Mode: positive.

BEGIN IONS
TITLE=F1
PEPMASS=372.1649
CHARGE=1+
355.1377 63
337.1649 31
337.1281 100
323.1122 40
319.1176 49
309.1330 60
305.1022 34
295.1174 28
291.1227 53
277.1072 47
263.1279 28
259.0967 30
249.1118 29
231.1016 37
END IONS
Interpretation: Losses from the precursor: H2O + NH3 to 337.1281. Fragment formulas: 291.1227 C16H19O5+, 277.1072 C15H17O5+, 231.1016 C14H15O3+. Likely formula C17H22O8 ([M+NH4]+, ion C17H26NO8+). Retention 5.0 min.

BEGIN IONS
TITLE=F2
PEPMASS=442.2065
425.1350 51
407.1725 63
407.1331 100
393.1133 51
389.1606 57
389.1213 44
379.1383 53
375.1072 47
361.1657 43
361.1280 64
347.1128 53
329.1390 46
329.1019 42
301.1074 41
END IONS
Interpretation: Assigned ions: 407.1725 C21H27O8+, 389.1606 C21H25O7+, 361.1657 C20H25O6+, 347.1128 C18H19O7+, 329.1390 C19H21O5+. Likely formula C21H28O9 ([M+NH4]+, ion C21H32NO9+). Retention 5.0 min.

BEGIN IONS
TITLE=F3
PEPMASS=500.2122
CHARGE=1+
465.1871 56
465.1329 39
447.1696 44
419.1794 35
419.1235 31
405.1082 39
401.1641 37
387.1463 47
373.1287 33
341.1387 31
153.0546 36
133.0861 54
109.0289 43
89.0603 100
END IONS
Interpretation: Main product ions: 387.1463 C21H23O7+, 373.1287 C20H21O7+, 153.0546 C8H9O3+, 133.0861 C6H13O3+, 109.0289 C6H5O2+, 89.0603 C4H9O2+. The ion is C23H34NO11+. Retention 5.1 min.

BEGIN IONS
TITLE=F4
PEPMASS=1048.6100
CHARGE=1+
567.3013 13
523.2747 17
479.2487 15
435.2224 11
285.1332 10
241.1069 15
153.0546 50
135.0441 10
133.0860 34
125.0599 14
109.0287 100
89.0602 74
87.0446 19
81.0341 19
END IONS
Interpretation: Low-mass fragments fit 133.0860 C6H13O3+, 125.0599 C7H9O2+, 109.0287 C6H5O2+, 89.0602 C4H9O2+, 87.0446 C4H7O2+, 81.0341 C5H5O+. Retention 5.1 min.

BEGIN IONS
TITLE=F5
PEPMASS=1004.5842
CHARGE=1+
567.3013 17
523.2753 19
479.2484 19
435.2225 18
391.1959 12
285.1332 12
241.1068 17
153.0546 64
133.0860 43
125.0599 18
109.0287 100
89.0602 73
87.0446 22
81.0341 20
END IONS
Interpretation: Low-mass fragments fit 133.0860 C6H13O3+, 125.0599 C7H9O2+, 109.0287 C6H5O2+, 89.0602 C4H9O2+, 87.0446 C4H7O2+, 81.0341 C5H5O+. Retention 5.1 min.

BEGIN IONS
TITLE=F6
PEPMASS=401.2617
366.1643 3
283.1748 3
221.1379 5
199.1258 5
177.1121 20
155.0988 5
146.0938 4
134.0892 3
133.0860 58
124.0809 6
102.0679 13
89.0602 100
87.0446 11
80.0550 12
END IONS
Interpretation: Low-mass fragments fit 133.0860 C6H13O3+, 89.0602 C4H9O2+, 87.0446 C4H7O2+. Retention 5.1 min.

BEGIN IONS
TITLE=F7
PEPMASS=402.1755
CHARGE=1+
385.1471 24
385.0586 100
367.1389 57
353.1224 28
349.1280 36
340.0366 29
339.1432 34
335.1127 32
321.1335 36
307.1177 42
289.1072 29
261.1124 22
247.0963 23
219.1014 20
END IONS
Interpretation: Losses from the precursor: H2O + NH3 to 367.1389. Fragments: 367.1389 C18H23O8+, 335.1127 C17H19O7+, 321.1335 C17H21O6+, 307.1177 C16H19O6+. Likely formula C18H24O9 ([M+NH4]+, ion C18H28NO9+). Retention 5.1 min.

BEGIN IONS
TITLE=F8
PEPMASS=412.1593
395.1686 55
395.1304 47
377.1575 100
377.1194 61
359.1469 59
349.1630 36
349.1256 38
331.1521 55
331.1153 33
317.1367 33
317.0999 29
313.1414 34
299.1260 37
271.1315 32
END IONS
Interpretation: The ion is C19H26NO9+. A better scan would help confirm this. Retention 5.2 min.

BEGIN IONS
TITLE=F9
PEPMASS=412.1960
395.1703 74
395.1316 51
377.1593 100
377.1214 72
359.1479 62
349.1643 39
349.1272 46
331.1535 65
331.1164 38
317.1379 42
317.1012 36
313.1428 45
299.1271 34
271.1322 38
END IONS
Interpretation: Losses from the precursor: NH3 to 395.1703, H2O + NH3 to 377.1593. The ion is C20H30NO8+. A better scan would help confirm this. Retention 5.2 min.

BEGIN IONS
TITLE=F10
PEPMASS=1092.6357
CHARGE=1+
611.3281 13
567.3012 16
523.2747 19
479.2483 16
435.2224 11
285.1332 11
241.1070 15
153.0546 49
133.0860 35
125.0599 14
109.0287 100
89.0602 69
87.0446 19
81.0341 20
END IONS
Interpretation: Low-mass fragments fit 153.0546 C8H9O3+, 133.0860 C6H13O3+, 125.0599 C7H9O2+, 109.0287 C6H5O2+, 89.0602 C4H9O2+, 87.0446 C4H7O2+, 81.0341 C5H5O+. Retention 5.2 min.

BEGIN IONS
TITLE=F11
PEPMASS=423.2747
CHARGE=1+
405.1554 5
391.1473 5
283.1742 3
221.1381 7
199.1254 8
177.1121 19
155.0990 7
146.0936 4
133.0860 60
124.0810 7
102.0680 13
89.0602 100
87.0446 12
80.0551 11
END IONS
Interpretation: Low-mass fragments fit 133.0860 C6H13O3+, 89.0602 C4H9O2+, 87.0446 C4H7O2+. Candidate ion formulas, none certain: C24H39O6+ 0.33. Retention 5.2 min.

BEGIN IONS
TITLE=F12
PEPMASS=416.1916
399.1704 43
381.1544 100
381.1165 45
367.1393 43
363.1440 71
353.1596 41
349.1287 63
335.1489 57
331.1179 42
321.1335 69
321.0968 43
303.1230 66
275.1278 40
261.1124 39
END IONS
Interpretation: Fragments: 363.1440 C19H23O7+, 321.1335 C17H21O6+, 303.1230 C17H19O5+. Likely formula C19H26O9 ([M+NH4]+, ion C19H30NO9+). Retention 5.2 min.

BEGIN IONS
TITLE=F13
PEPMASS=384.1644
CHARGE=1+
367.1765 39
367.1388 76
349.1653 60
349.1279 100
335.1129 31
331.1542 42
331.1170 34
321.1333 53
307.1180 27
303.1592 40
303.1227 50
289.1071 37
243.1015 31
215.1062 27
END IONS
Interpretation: Losses from the precursor: NH3 to 367.1388, H2O + NH3 to 349.1279. Fragment formulas: 335.1129 C17H19O7+, 303.1227 C17H19O5+, 289.1071 C16H17O5+. The ion is C18H26NO8+. Retention 5.3 min.

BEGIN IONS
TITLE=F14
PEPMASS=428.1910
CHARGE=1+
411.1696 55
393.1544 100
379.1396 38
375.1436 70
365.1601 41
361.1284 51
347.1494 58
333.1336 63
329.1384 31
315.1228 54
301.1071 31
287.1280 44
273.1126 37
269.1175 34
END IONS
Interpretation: Losses from the precursor: H2O + NH3 to 393.1544. Fragments: 347.1494 C19H23O6+, 333.1336 C18H21O6+. Likely formula C20H26O9 ([M+NH4]+, ion C20H30NO9+). Retention 5.3 min.

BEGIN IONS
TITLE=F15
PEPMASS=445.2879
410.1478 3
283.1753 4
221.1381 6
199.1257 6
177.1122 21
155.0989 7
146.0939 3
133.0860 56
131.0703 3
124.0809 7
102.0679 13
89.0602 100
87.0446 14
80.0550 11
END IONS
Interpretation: Low-mass fragments fit 133.0860 C6H13O3+, 89.0602 C4H9O2+, 87.0446 C4H7O2+. Retention 5.3 min.

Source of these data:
Source given for the study: environmental samples
MS platform: Q Exactive
Study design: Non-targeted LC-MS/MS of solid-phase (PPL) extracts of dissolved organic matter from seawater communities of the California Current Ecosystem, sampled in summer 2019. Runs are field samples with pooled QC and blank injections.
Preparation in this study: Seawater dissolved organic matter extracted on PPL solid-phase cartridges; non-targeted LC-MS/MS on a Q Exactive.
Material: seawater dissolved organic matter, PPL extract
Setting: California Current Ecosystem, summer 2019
Extract: PPL solid-phase extraction
Data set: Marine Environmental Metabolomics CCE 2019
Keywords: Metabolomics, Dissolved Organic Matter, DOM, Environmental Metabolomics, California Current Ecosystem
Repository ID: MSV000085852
